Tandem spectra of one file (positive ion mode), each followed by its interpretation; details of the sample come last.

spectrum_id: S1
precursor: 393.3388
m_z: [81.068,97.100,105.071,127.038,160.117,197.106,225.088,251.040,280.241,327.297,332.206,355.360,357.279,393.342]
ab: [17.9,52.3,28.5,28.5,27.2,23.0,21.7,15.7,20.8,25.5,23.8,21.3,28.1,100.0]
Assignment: Fragments with one fitting formula: 97.100 C7H13+. Eluted at 8.8 min.

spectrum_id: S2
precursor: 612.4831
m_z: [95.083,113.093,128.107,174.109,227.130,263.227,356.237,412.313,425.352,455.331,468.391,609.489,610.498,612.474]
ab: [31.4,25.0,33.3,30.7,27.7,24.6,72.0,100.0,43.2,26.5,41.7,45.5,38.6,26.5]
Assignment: Unassigned. Eluted at 9.0 min.

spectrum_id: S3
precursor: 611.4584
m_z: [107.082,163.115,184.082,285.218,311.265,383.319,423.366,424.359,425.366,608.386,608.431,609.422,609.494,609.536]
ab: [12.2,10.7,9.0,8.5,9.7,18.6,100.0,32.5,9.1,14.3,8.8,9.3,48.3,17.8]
annotation: [null,null,null,null,null,"C23H43O4+","C30H47O+",null,"C26H49O4+",null,null,null,null,null]
Assignment: C39H63O5+; most likely C39H62O5 as [M+H]+. No structure assigned. A better scan would help confirm this. Eluted at 8.8 min.

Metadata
Sample origin: Homo sapiens
Instrument: maXis
Extract: 80% methanol
Clinical group: deceased
Method: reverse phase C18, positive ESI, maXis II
Treatment: decomposition of donor body outdoors
Material: skin swab
Data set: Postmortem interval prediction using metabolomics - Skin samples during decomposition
